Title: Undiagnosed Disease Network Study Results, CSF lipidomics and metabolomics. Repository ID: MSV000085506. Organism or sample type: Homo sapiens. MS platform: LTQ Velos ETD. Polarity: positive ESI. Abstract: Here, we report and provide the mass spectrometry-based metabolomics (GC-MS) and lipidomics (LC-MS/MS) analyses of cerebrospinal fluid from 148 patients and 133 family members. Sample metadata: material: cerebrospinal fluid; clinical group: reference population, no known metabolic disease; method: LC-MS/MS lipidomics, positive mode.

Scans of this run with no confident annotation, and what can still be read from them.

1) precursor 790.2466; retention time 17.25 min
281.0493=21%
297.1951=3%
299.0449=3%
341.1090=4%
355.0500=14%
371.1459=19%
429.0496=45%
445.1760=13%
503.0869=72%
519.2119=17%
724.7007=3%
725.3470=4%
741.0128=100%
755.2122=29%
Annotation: Likely siloxane background ion. A better scan would help confirm this. Confidence 0.89.

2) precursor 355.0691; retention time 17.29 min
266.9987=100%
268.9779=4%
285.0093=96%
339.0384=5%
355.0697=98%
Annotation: Likely siloxane background ion. Confidence 0.95.

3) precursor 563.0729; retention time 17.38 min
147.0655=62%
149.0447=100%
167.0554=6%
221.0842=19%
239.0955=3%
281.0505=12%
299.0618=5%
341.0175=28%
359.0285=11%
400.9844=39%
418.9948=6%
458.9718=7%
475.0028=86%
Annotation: Likely siloxane background ion. Confidence 0.95.

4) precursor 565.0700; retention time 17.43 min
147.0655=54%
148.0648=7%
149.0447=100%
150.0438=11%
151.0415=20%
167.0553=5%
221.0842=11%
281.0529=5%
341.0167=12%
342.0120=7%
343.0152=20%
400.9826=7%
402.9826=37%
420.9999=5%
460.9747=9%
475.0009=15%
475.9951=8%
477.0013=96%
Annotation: Likely siloxane background ion. Confidence 0.95.

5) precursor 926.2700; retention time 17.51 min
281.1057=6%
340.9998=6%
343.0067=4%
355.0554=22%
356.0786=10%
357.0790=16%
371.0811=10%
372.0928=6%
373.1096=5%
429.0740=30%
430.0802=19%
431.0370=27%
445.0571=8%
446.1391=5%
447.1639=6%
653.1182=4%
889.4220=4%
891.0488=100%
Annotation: Likely siloxane background ion. A better scan would help confirm this. Confidence 0.93.

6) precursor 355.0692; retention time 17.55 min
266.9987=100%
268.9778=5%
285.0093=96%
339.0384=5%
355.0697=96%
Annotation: Likely siloxane background ion. Confidence 0.95.

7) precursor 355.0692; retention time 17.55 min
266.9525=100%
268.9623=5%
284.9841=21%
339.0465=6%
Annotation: Likely inorganic or metal-containing ion. Confidence 0.80.

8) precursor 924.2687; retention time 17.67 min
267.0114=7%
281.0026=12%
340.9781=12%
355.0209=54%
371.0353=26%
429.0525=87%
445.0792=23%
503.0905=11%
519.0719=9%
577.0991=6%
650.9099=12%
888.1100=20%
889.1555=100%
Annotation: Likely siloxane background ion. A better scan would help confirm this. Confidence 0.93.

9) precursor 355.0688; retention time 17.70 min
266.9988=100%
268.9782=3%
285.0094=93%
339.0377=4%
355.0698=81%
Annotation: Likely siloxane background ion. Confidence 0.95.

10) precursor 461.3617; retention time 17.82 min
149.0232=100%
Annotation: Tentatively 1-O-decyl 2-O-(9-methyldecyl) benzene-1,2-dicarboxylate, CCCCCCCCCCOC(=O)c1ccccc1C(=O)OCCCCCCCCC(C)C or a related isomer (C29H48O4, [M+H]+). Confidence 0.52.
Chance of each structure for C29H48O4 [M+H]+: 25% 1-O-decyl 2-O-undecyl benzene-1,2-dicarboxylate, CCCCCCCCCCCOC(=O)c1ccccc1C(=O)OCCCCCCCCCC; 4% CCCCCCCCCCCCCCOC(=O)c1ccccc1C(=O)OC(C(C)C)C(C)C; 3% 2-O-heptan-2-yl 1-O-tetradecyl benzene-1,2-dicarboxylate, CCCCCCCCCCCCCCOC(=O)c1ccccc1C(=O)OC(C)CCCCC; 3% 1-O-decyl 2-O-(9-methyldecyl) benzene-1,2-dicarboxylate, CCCCCCCCCCOC(=O)c1ccccc1C(=O)OCCCCCCCCC(C)C; 65% not listed
Fragment ions: 149.0232: C8H5O3+

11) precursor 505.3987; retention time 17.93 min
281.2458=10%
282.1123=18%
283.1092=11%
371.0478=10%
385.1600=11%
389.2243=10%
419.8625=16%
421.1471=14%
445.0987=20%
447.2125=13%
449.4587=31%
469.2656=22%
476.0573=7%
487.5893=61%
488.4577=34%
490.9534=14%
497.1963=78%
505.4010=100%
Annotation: Best ion formula, uncertain: C30H53N2O4+. A better scan would help confirm this. Some main peaks are unassigned, so the spectrum may be mixed.

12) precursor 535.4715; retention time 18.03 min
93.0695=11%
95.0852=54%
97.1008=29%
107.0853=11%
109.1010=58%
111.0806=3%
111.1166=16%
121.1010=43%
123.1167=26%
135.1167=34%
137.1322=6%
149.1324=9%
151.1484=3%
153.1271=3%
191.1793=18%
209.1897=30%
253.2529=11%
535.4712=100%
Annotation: Best ion formula, uncertain: C34H63O4+.
Fragment ions: 535.4712: C34H63O4+ (precursor); 253.2529: C17H33O+; 209.1897: C14H25O+; 191.1793: C14H23+; 153.1271: C10H17O+; 151.1484: C11H19+; 149.1324: C11H17+; 137.1322: C10H17+; 135.1167: C10H15+; 123.1167: C9H15+; 121.1010: C9H13+; 111.1166: C8H15+; 111.0806: C7H11O+; 109.1010: C8H13+; 107.0853: C8H11+; 97.1008: C7H13+; 95.0852: C7H11+; 93.0695: C7H9+

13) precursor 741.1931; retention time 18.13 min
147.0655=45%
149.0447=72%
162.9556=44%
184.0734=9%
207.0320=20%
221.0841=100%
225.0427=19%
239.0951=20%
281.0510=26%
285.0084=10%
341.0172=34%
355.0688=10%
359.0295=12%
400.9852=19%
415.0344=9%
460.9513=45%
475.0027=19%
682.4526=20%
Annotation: Likely siloxane background ion. Confidence 0.95.

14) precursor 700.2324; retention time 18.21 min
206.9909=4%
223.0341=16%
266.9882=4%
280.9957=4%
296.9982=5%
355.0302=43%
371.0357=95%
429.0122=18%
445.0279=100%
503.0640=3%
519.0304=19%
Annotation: Likely siloxane background ion. A better scan would help confirm this. Confidence 0.93.

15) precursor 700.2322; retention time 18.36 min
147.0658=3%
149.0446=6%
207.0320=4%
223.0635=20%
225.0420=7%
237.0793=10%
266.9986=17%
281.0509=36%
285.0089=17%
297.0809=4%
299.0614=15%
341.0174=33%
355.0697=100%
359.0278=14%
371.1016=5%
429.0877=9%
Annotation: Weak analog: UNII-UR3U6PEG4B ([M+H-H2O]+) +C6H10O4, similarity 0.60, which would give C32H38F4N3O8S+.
